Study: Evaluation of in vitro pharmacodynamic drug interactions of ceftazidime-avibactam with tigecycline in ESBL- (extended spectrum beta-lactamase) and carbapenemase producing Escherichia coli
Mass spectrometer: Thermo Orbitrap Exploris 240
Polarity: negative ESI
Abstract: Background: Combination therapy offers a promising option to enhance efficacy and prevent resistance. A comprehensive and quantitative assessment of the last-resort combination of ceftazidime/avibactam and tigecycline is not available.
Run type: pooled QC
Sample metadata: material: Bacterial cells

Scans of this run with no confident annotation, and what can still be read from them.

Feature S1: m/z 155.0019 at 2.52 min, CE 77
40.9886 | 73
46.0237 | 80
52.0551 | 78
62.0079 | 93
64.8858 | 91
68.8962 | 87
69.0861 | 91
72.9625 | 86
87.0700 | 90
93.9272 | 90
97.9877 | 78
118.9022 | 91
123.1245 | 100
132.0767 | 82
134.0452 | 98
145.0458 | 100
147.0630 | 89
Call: Best ion formula, uncertain: C3H7O5S-. This scan alone may not settle the call. Much of the strong signal is not assigned to this ion.

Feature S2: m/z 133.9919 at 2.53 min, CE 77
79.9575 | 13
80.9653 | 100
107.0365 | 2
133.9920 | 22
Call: Likely 2-cyanoethanesulfonic acid, N#CCCS(=O)(=O)O (C3H5NO3S, [M-H]-).
Assigned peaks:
- 133.9920 precursor
- 80.9653 HO3S- loss of C3H3N
Structure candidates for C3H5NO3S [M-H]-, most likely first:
- 2-cyanoethanesulfonic acid, N#CCCS(=O)(=O)O, p=0.78
- none of these, p=0.22

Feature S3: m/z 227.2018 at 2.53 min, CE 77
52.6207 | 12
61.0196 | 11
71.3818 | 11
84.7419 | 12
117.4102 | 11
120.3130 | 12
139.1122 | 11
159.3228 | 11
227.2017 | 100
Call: The ion is C14H27O2-. This scan alone may not settle the call.

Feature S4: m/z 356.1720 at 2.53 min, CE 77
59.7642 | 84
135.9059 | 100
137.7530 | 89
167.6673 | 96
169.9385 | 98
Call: Best ion formula, uncertain: C17H26NO7-. This scan alone may not settle the call. Much of the strong signal is not assigned to this ion.

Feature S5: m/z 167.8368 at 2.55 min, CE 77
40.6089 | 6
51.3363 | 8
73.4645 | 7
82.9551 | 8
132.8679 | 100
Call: Reads as inorganic or metal-containing ion. This scan alone may not settle the call.

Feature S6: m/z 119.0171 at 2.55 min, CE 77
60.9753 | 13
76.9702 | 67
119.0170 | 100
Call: Best ion formula, uncertain: C4H7O2S-.
Assigned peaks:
- 119.0170 precursor
- 76.9702 CHO2S- loss of C3H6
- 60.9753 CHOS- loss of C3H6O

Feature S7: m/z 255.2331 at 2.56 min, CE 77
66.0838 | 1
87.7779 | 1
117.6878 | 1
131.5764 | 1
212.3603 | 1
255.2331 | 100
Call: The ion is C16H31O2-. This scan alone may not settle the call.

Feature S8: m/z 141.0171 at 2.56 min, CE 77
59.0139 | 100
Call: Best ion formula, uncertain: C4H6NaO4-. This ion alone may not settle the call.
Assigned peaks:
- 59.0139 C2H3O2- loss of C2H3NaO2

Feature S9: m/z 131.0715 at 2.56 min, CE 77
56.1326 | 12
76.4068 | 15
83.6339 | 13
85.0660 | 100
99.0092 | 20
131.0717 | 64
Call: The ion is C6H11O3-.
Assigned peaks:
- 131.0717 precursor
- 85.0660 C5H9O- loss of CH2O2

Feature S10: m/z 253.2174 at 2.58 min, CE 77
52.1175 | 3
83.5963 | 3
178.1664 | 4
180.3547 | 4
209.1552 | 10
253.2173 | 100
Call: The ion is C16H29O2-. This scan alone may not settle the call.

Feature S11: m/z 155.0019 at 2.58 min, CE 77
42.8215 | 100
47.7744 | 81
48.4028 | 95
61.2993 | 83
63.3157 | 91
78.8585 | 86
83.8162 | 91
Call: Best ion formula, uncertain: C3H7O5S-. This scan alone may not settle the call. Much of the strong signal is not assigned to this ion.

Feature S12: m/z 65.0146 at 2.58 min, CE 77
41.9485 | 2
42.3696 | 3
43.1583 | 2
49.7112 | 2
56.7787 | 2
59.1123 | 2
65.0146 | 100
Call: The ion is C3HN2-. May be an in-source fragment.

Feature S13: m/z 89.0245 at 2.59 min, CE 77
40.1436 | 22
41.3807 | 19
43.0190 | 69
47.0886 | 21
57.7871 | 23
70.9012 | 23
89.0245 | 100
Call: The ion is C3H5O3-. This scan alone may not settle the call.

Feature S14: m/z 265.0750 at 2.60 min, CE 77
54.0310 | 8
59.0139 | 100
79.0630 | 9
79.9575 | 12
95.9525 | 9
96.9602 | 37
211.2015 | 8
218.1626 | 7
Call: The ion is C10H17O6S-. This scan alone may not settle the call.
Assigned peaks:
- 96.9602 HO4S-
- 59.0139 C2H3O2-

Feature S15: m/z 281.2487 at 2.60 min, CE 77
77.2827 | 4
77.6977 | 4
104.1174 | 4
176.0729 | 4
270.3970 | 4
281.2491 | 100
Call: The ion is C18H33O2-. This scan alone may not settle the call.

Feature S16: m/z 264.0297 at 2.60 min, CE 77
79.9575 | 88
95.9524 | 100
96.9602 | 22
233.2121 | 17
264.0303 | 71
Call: Likely Avibactam, NC(=O)C1CCC2CN1C(=O)N2OS(=O)(=O)O (C7H11N3O6S, [M-H]-).
Assigned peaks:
- 264.0303 precursor
- 96.9602 HO4S- hydrogen sulfate
Structure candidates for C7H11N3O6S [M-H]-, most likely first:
- Avibactam, NC(=O)C1CCC2CN1C(=O)N2OS(=O)(=O)O, p=0.80
- none of these, p=0.20

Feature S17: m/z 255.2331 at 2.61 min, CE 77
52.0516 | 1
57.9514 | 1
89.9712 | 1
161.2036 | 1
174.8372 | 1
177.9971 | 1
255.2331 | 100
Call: Best ion formula, uncertain: C16H31O2-. May be an in-source fragment.

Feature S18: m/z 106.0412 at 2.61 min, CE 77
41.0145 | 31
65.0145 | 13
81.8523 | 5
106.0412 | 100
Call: C5H4N3-; most likely C5H5N3 as [M-H]-. No structure assigned.
Assigned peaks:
- 106.0412 precursor
- 65.0145 C3HN2- loss of C2H3N
Structure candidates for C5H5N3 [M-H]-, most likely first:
- 5-ethynyl-1H-imidazol-2-amine, C#Cc1cnc(N)[nH]1, p=0.11
- CC(CC#N)=NC#N (in silico), p=0.04
- none of these, p=0.85

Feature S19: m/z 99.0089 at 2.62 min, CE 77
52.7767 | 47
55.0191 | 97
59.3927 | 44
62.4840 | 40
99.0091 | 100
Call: The ion is C4H3O3-. This scan alone may not settle the call.

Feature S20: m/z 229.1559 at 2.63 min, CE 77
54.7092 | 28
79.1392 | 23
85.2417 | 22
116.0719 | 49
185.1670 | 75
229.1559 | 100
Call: C11H21N2O3-; most likely C11H22N2O3 as [M-H]-. No structure assigned. Class: Carboxylic acids and derivatives. This scan alone may not settle the call.
Assigned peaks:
- 229.1559 precursor
- 185.1670 C10H21N2O- loss of CO2
- 116.0719 C5H10NO2-
Structure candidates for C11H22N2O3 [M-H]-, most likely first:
- Leucylvaline, CC(C)CC(N)C(=O)NC(C(=O)O)C(C)C, p=0.30
- H-Ile-Val-OH, CCC(C)C(N)C(=O)NC(C(=O)O)C(C)C, p=0.07
- CC(C)N(CC(=O)O)C(=O)NCC(C)(C)C, p=0.04
- none of these, p=0.59

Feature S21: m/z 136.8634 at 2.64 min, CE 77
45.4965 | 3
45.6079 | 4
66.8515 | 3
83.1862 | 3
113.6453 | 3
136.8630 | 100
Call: Reads as inorganic or metal-containing ion. This scan alone may not settle the call.

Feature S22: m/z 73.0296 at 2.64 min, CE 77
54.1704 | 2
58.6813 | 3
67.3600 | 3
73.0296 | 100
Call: The ion is C3H5O2-. This scan alone may not settle the call.

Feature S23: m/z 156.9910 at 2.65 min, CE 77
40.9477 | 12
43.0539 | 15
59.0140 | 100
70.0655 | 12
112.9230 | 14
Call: Losses from the precursor: H3PO4 to 59.0140.

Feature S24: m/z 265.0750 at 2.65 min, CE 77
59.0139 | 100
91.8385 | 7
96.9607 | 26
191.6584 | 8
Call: C10H17O6S-; most likely C10H18O6S as [M-H]-. No structure assigned. This scan alone may not settle the call.
Assigned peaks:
- 96.9607 HO4S-
- 59.0139 C2H3O2-

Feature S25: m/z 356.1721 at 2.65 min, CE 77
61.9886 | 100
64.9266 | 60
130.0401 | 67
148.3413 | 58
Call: Best ion formula, uncertain: C17H26NO7-. This scan alone may not settle the call. Much of the strong signal is not assigned to this ion.
